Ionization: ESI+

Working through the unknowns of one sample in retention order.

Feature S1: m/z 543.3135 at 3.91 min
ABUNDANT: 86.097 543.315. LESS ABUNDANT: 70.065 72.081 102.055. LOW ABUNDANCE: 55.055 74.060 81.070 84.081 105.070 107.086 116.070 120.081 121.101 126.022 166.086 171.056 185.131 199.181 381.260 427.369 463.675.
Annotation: Ion formula probably C24H43N6O8+. This spectrum alone may not be enough to confirm it.
Peak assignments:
- 55.055: C4H7+
- 70.065: C4H8N+
- 72.081: C4H10N+
- 74.060: C3H8NO+
- 81.070: C6H9+
- 84.081: C5H10N+
- 86.097: C5H12N+
- 102.055: C4H8NO2+
- 105.070: C8H9+
- 107.086: C8H11+
- 116.070: C5H10NO2+
- 120.081: C8H10N+
- 121.101: C9H13+
- 166.086: C9H12NO2+
- 171.056: C10H7N2O+
- 199.181: C11H23N2O+
- 543.315: precursor

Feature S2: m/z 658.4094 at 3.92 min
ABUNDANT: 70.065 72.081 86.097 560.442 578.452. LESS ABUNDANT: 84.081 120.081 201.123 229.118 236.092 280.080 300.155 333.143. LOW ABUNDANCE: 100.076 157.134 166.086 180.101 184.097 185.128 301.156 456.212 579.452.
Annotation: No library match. Formula: undetermined. Mass differences fit SO3 to 578.452. By mass alone: 157.134 C8H17N2O+, 120.081 C8H10N+, 100.076 C5H10NO+, 86.097 C5H12N+, 84.081 C5H10N+, 72.081 C4H10N+, 70.065 C4H8N+.

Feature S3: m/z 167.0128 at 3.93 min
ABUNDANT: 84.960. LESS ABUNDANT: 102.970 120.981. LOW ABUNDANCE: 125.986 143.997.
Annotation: Likely inorganic or metal-containing ion.

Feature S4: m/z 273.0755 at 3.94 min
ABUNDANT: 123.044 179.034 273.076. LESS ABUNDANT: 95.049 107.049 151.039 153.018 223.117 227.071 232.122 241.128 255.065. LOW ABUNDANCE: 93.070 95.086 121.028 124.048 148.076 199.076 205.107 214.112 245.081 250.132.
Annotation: Tentatively BIDD:ER0071, O=C1c2c(O)cc(O)cc2OCC1c1ccc(O)cc1 (C15H12O5, [M+H]+). Likely class: Isoflavonoids.
Peak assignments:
- 95.049: C6H7O+ (C9H6O4 lost)
- 107.049: C7H7O+ (C8H6O4 lost)
- 123.044: C7H7O2+ (C8H6O3 lost)
- 151.039: C8H7O3+ (C7H6O2 lost)
- 153.018: C7H5O4+ (C8H8O lost)
- 179.034: C9H7O4+ (C6H6O lost)
- 227.071: C14H11O3+ (CH2O2 lost)
- 245.081: C14H13O4+ (CO lost)
- 255.065: C15H11O4+ (H2O lost)
- 273.076: precursor
Ranked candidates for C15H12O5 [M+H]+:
- BIDD:ER0071, O=C1c2c(O)cc(O)cc2OCC1c1ccc(O)cc1: 0.51
- 6-Hydroxydihydrodaidzein, O=C1c2cc(O)c(O)cc2OCC1c1ccc(O)cc1: 0.18
- 8-Hydroxydihydrodaidzein, O=C1c2ccc(O)c(O)c2OCC1c1ccc(O)cc1: 0.05
- 7,8-dihydroxy-3-(4-hydroxyphenyl)-3,4-dihydrochromen-2-one, O=C1Oc2c(ccc(O)c2O)CC1c1ccc(O)cc1: 0.04
- none of these: 0.22

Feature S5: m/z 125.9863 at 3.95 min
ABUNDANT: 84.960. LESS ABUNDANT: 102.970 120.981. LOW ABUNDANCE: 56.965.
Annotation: Reads as calcium adduct ion (CaC3H4NO2+).

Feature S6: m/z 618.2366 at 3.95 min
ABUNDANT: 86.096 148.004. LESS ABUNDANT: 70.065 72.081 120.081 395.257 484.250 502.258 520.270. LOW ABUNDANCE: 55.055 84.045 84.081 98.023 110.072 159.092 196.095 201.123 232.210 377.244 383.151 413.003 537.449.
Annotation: [M+Na]+ of C26H45NO10S2; a weak lead is 3-Sulfocholyltaurine, CC(CCC(=O)NCCS(=O)(=O)O)C1CCC2C3C(O)CC4CC(OS(=O)(=O)O)CCC4(C)C3CC(O)C12C or something close to it. Likely class: Steroids and steroid derivatives.
Peak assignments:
- 70.065: C4H8N+
- 72.081: C4H10N+
- 84.045: C4H6NO+
- 84.081: C5H10N+
- 86.096: C5H12N+
- 120.081: C8H10N+
- 196.095: C8H15NNaO3+
- 232.210: C13H30NS+
- 520.270: C26H43NNaO6S+ (H2O4S lost)
Ranked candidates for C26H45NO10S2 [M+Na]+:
- CC(CCC(=O)NCCS(=O)(=O)O)C1CCC2C3C(OS(=O)(=O)O)CC4CC(O)CCC4(C)C3CC(O)C12C: 0.10
- 3-Sulfocholyltaurine, CC(CCC(=O)NCCS(=O)(=O)O)C1CCC2C3C(O)CC4CC(OS(=O)(=O)O)CCC4(C)C3CC(O)C12C: 0.09
- CC(CCC(=O)NCCS(=O)(=O)O)C1CCC2C3C(OS(=O)(=O)O)C(O)C4CC(O)CCC4(C)C3CCC12C: 0.06
- none of these: 0.75

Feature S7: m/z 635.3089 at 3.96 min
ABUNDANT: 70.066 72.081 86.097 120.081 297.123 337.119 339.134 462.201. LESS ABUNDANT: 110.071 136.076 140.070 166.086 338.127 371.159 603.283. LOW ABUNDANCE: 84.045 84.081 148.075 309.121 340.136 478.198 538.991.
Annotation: Ion C34H43N4O8+, likely [M+H]+ of C34H42N4O8; structure open. Likely class: Tetrapyrroles and derivatives. A better scan would help confirm this.
Peak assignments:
- 70.066: C4H8N+
- 72.081: C4H10N+
- 84.045: C4H6NO+
- 84.081: C5H10N+
- 86.097: C5H12N+
- 110.071: C5H8N3+
- 120.081: C8H10N+
- 136.076: C8H10NO+
- 140.070: C7H10NO2+
- 148.075: C9H10NO+
- 166.086: C9H12NO2+
- 297.123: C17H17N2O3+
- 337.119: C19H17N2O4+
- 338.127: C19H18N2O4+•
- 339.134: C19H19N2O4+
- 371.159: C20H23N2O5+
- 478.198: C26H28N3O6+ (C8H15NO2 lost)
- 603.283: C33H39N4O7+ (CH4O lost)
Ranked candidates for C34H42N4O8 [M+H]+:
- CCC1=C(C)C(Cc2[nH]c(C3c4[nH]c(CC5NC(=O)C(C)=C5CCO)c(C)c4C(=O)C3C(=O)OC)c(CCC(=O)O)c2C)NC1=O (in silico): 0.10
- none of these: 0.90

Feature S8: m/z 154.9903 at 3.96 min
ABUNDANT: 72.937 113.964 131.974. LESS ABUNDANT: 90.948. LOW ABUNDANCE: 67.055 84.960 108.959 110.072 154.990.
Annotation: Likely inorganic or metal-containing ion.
